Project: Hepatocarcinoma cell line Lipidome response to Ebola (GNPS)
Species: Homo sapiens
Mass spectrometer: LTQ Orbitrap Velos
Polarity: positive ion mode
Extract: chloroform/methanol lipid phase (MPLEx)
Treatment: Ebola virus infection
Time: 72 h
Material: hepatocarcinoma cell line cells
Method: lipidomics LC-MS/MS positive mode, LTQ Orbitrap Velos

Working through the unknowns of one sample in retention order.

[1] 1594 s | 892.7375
547.5237, 100% = C40H67+
621.5564, 46%
875.8233, 32%
311.2797, 19%
293.2393, 5%
623.6136, 4% = C44H79O+
545.5404, 4%
571.4964, 4%
595.5422, 3%
548.1885, 3%
ID: Ion formula probably C57H98NO6+.

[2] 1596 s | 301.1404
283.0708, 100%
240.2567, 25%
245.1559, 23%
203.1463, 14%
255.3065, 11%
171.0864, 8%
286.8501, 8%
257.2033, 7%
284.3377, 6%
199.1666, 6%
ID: Composition C16H22NaO4+; not identified further. This ion alone may not settle the call. Some main peaks are unassigned, so the spectrum may be mixed.

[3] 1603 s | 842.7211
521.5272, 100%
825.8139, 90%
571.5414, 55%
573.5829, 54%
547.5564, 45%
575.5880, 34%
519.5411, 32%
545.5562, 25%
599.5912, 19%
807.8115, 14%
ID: Ion formula probably C53H96NO6+.

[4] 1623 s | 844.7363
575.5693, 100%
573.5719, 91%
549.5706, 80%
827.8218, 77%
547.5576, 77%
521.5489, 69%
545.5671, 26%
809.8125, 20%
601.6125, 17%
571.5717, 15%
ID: Ion formula probably C53H98NO6+.

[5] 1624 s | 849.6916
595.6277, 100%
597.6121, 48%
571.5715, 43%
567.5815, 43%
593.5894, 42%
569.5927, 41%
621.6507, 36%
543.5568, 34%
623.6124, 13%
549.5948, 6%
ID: Composition C53H94NaO6+; not identified further. This scan alone may not settle the call.

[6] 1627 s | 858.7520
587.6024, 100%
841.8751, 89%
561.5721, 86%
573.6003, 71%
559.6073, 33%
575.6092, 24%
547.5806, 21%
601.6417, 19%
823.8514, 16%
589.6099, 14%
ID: Ion formula probably C54H100NO6+.

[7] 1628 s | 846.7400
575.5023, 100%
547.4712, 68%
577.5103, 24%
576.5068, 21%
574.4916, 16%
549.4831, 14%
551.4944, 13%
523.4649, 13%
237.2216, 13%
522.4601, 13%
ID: Ion formula probably C53H98NO6+. What was isolated is the M+2 isotope of that ion. (p = 0.53)

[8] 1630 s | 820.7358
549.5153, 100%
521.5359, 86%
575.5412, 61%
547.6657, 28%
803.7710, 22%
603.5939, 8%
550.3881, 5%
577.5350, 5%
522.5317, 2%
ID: Ion formula probably C51H98NO6+. This scan alone may not settle the call.

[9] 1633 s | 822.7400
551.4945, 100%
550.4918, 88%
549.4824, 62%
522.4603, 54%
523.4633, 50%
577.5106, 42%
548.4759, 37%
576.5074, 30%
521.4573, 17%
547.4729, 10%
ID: Formula: undetermined. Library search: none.

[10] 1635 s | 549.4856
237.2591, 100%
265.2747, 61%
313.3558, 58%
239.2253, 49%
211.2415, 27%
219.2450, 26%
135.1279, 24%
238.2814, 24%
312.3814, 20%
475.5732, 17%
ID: Ion formula probably C35H65O4+. This scan alone may not settle the call. Some main peaks are unassigned, so the spectrum may be mixed.

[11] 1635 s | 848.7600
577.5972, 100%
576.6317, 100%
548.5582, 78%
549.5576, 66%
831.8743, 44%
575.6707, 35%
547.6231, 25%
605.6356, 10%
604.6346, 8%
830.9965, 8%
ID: Ion formula probably C53H100NO6+. What was isolated is the M+2 isotope of that ion.

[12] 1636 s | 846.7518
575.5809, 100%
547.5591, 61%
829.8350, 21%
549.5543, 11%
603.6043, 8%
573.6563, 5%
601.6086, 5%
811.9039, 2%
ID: Ion formula probably C53H100NO6+. This scan alone may not settle the call.

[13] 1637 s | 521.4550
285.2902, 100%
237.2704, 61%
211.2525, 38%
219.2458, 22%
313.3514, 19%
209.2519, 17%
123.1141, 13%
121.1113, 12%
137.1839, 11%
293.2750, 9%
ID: Composition C33H61O4+; not identified further. This scan alone may not settle the call. Some main peaks are unassigned, so the spectrum may be mixed.

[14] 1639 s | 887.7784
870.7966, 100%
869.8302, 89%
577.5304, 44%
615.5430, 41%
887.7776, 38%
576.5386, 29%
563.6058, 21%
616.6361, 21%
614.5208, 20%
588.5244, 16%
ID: Ion formula probably C55H103N2O6+. This ion alone may not settle the call.

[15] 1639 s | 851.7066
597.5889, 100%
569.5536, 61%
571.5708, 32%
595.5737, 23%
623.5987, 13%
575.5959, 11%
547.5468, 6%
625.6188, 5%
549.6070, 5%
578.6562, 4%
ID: Composition C53H96NaO6+; not identified further. This scan alone may not settle the call.

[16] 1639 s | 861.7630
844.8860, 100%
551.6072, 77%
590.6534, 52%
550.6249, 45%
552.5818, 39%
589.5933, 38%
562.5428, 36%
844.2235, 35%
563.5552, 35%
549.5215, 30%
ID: Composition C53H101N2O6+; not identified further. This ion alone may not settle the call.

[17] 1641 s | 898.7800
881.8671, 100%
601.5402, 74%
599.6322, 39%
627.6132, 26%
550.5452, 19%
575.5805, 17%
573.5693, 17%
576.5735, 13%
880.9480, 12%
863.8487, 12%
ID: Ion formula probably C57H104NO6+. This scan alone may not settle the call.

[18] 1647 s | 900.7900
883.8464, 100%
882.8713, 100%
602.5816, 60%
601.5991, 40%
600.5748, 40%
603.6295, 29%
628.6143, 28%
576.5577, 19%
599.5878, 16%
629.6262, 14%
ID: Ion formula probably C57H104NO6+. What was isolated is the M+2 isotope of that ion.

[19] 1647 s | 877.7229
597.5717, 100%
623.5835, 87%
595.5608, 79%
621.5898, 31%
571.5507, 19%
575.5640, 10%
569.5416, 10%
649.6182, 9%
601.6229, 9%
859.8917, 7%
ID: Composition C55H98NaO6+; not identified further. This scan alone may not settle the call.

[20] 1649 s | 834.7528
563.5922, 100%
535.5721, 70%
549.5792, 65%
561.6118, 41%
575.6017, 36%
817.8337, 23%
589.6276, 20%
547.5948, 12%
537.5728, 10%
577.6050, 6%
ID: Composition C52H100NO6+; not identified further. This scan alone may not settle the call.

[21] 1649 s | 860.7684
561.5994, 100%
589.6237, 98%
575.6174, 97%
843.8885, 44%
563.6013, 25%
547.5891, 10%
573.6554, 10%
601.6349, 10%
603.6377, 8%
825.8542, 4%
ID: Ion formula probably C54H102NO6+.

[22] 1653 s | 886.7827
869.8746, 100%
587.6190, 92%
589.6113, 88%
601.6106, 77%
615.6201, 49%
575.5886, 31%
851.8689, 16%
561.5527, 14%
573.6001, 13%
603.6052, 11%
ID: Composition C56H104NO6+; not identified further. This scan alone may not settle the call.

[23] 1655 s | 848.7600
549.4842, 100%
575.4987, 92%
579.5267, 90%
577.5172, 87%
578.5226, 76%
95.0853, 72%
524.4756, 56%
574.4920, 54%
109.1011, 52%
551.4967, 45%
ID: Composition C53H100NO6+; not identified further. What was isolated is the M+2 isotope of that ion.

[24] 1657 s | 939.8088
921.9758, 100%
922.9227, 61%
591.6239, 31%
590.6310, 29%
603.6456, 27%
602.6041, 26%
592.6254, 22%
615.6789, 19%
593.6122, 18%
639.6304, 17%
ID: Ion formula probably C59H107N2O6+. This ion alone may not settle the call.

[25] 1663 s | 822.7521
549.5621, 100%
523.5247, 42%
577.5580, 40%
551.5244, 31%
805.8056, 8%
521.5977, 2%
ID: Ion formula probably C51H100NO6+. This scan alone may not settle the call.

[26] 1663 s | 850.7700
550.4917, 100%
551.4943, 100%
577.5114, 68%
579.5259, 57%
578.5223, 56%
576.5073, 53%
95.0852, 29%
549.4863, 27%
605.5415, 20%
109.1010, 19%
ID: Fragments with one fitting formula: 109.1010 C8H13+, 95.0852 C7H11+. Formula: undetermined. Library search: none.

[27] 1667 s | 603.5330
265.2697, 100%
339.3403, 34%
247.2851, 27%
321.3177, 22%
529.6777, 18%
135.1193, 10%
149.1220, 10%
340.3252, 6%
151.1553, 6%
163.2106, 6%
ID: Ion formula probably C39H71O4+. Some main peaks are unassigned, so the spectrum may be mixed.

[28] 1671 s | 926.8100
627.5342, 100% = C41H71O4+
601.5196, 67% = C39H69O4+
629.5508, 66% = C41H73O4+
95.0853, 50% = C7H11+
603.5338, 32% = C39H71O4+
121.1011, 30% = C9H13+
109.1012, 29% = C8H13+
135.1168, 28% = C10H15+
265.2523, 25% = C18H33O+
575.5040, 21% = C37H67O4+
ID: Ion formula probably C59H108NO6+.

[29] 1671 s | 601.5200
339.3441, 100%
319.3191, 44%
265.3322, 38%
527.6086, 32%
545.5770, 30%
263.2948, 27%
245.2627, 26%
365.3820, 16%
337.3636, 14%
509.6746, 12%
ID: Ion formula probably C39H69O4+. This scan alone may not settle the call. Some main peaks are unassigned, so the spectrum may be mixed.

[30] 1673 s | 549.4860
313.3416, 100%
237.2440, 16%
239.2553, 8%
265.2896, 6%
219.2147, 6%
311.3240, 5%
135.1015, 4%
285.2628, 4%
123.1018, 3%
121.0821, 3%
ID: Composition C35H65O4+; not identified further. This scan alone may not settle the call. Some main peaks are unassigned, so the spectrum may be mixed.

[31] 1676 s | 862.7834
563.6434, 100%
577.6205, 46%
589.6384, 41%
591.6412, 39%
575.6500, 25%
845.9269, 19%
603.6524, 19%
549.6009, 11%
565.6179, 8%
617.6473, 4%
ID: Composition C54H104NO6+; not identified further. This scan alone may not settle the call.

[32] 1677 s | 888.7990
589.6641, 100% = C42H85+
603.6625, 52%
871.9343, 27%
575.6354, 16%
617.6790, 16%
591.6322, 14%
601.6835, 10%
563.6260, 4%
853.9755, 3%
615.7149, 2%
ID: Ion formula probably C56H106NO6+.

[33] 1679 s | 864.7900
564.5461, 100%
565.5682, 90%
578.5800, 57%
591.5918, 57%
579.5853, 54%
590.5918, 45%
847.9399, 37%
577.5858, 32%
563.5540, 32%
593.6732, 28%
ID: Ion formula probably C54H104NO6+. What was isolated is the M+2 isotope of that ion.

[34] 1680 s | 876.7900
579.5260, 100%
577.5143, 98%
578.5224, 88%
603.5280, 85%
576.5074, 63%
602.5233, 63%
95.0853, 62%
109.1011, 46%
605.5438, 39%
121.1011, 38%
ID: Ion formula probably C55H104NO6+. What was isolated is the M+2 isotope of that ion.
